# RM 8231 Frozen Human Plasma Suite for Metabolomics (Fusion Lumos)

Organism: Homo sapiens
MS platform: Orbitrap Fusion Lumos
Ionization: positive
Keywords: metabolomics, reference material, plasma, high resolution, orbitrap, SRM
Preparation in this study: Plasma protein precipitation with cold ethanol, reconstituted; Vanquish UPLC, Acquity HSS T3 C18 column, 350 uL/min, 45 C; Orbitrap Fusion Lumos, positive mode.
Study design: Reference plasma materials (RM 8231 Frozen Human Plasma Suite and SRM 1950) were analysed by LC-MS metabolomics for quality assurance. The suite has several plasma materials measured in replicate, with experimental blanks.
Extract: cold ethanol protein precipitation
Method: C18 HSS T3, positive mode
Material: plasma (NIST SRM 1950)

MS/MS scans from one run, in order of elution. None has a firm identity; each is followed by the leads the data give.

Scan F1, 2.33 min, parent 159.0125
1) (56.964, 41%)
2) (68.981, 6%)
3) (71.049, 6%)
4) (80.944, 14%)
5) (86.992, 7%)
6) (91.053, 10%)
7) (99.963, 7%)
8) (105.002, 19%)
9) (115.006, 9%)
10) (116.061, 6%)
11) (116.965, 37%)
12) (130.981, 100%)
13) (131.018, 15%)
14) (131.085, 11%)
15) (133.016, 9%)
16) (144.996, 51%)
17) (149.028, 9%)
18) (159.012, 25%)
Losses from the precursor: CO to 131.018, C2H4 to 130.981, C3H6 to 116.965.

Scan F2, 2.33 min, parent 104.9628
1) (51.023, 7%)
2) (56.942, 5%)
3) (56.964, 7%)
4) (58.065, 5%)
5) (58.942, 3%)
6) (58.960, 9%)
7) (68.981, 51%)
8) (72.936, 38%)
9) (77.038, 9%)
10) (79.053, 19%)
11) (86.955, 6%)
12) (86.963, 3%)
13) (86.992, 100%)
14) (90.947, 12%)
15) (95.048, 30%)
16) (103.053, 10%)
Losses from the precursor: CH4O to 72.936.

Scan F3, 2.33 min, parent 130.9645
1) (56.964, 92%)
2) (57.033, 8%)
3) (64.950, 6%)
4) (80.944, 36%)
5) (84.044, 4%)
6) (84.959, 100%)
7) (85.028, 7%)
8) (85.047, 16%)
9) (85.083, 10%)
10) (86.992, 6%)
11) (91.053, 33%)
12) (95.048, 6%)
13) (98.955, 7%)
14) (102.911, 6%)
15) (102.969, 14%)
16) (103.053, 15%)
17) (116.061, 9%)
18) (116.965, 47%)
Losses from the precursor: CO to 102.969, CH2O2 to 84.959, C2H2O3 to 56.964.

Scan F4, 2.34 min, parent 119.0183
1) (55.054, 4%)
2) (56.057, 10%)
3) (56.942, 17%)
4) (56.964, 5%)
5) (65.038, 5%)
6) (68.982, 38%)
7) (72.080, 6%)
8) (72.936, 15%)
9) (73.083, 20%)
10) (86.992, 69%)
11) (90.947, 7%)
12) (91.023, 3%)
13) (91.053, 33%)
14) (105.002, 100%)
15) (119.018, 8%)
Likely magnesium adduct ion: MgC2H7O4+. Confidence 0.87.

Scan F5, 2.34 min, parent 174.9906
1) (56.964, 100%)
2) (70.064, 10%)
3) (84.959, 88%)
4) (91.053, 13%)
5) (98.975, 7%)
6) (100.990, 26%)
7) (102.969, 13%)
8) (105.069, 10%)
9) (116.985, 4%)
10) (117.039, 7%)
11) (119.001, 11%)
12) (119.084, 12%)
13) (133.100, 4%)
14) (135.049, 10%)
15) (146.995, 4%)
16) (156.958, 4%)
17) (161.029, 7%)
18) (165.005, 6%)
Likely calcium adduct ion: CaC4H7O5+. This scan alone may not settle the call. Confidence 0.91.

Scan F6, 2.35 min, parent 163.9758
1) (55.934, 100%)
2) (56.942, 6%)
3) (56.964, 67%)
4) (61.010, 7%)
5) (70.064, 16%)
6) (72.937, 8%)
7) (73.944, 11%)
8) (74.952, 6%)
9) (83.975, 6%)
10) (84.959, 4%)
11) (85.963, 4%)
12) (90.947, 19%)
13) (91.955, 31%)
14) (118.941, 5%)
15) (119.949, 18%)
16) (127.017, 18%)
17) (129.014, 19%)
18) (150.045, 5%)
Likely iron adduct ion: FeC3H8O4+. Confidence 0.97.

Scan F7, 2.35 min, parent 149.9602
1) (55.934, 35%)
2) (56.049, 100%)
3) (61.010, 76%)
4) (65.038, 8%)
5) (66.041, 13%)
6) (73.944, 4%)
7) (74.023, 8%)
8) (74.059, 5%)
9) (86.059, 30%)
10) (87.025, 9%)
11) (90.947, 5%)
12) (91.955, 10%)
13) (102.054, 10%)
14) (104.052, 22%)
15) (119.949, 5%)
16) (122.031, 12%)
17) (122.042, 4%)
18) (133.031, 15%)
Likely iron adduct ion: FeC2H6O4+. This scan alone may not settle the call. Confidence 0.95.

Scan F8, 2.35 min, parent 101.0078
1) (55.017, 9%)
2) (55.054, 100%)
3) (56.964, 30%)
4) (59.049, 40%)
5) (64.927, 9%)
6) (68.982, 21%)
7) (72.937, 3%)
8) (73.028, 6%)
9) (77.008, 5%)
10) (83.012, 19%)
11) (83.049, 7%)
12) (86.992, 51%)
Losses from the precursor: CH4O to 68.982.

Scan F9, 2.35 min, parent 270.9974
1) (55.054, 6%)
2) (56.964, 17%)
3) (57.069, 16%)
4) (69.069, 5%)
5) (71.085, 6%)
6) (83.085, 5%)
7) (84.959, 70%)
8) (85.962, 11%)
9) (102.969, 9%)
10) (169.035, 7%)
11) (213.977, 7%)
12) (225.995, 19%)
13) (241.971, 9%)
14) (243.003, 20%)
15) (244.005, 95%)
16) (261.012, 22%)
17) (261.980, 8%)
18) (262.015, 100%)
Losses from the precursor: CO to 243.003. Small ions: 69.069 C5H9+, 57.069 C4H9+, 55.054 C4H7+.

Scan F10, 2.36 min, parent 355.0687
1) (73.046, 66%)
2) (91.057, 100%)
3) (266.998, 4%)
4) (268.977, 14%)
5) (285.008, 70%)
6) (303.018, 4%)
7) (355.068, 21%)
Reads as siloxane background ion. Confidence 0.95.

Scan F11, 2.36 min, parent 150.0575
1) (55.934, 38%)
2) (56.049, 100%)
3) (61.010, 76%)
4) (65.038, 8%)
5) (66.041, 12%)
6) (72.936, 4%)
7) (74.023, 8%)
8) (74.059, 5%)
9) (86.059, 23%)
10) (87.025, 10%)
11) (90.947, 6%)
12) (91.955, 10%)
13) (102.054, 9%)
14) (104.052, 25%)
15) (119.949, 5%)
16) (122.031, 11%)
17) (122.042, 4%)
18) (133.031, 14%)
Likely Methionine, CSCCC(N)C(=O)O (C5H11NO2S, [M+H]+). Class: Carboxylic acids and derivatives. Confidence 0.78.
Candidates for C5H11NO2S [M+H]+, with the chance of each: Methionine, CSCCC(N)C(=O)O 78%; not listed 22%
Peak assignments: 133.031: C5H9O2S+ (loss of NH3); 104.052: C4H10NS+ (loss of CH2O2); 102.054: C4H8NO2+ (loss of CH4S); 87.025: C4H7S+ (loss of CH5NO2); 86.059: C4H8NO+ (loss of CH4OS); 74.059: C3H8NO+ (loss of C2H4OS); 74.023: C2H4NO2+ (loss of C3H8S); 65.038: C5H5+ (loss of H7NO2S); 61.010: C2H5S+ (loss of C3H7NO2); 56.049: C3H6N+ (loss of C2H6O2S)

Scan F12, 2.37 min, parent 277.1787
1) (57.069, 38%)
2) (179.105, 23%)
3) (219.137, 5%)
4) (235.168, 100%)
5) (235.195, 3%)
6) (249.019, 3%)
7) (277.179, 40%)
[M+H]+ of C17H24O3; a weak lead is (2,6-ditert-butyl-4-formylphenyl) acetate, CC(=O)Oc1c(C(C)(C)C)cc(C=O)cc1C(C)(C)C or something close to it. Confidence 0.51.
Candidates for C17H24O3 [M+H]+, with the chance of each: (2,6-ditert-butyl-4-formylphenyl) acetate, CC(=O)Oc1c(C(C)(C)C)cc(C=O)cc1C(C)(C)C 29%; (2,4-ditert-butyl-6-formylphenyl) acetate, CC(=O)Oc1c(C=O)cc(C(C)(C)C)cc1C(C)(C)C 5%; (3,6-ditert-butyl-2-formylphenyl) acetate, CC(=O)Oc1c(C(C)(C)C)ccc(C(C)(C)C)c1C=O 3%; CC(=O)OC=C1C=C(C(C)(C)C)C(=O)C(C(C)(C)C)=C1 3%; not listed 60%
Peak assignments: 277.179: precursor; 235.168: C15H23O2+ (loss of C2H2O); 219.137: C14H19O2+ (loss of C3H6O); 179.105: C11H15O2+ (loss of C6H10O); 57.069: C4H9+

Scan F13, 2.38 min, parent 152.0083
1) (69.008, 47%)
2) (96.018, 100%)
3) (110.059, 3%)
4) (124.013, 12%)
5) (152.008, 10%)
C5H2N3O3+; most likely C5HN3O3 as [M+H]+. No structure assigned. Confidence 0.78.
Peak assignments: 152.008: precursor; 124.013: C4H2N3O2+ (loss of CO); 96.018: C3H2N3O+ (loss of C2O2); 69.008: C2HN2O+ (loss of C3HNO2)

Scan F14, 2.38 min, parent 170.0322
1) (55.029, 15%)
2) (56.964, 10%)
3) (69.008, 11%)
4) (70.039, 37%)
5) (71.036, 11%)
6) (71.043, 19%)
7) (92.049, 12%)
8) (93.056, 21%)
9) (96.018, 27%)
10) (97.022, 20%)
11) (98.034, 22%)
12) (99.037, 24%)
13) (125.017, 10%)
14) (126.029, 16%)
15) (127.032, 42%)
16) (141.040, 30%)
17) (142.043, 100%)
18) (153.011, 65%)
Small ions: 96.018 C3H2N3O+, 70.039 C2H4N3+, 69.008 C2HN2O+, 55.029 C2H3N2+.

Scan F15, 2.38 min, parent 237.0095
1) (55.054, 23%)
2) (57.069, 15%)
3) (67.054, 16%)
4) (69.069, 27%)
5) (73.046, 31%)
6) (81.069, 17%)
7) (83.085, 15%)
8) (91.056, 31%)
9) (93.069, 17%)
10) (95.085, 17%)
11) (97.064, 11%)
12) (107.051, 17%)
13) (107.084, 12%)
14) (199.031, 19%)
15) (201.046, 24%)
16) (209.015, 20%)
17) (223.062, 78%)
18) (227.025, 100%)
Losses from the precursor: CO to 209.015.
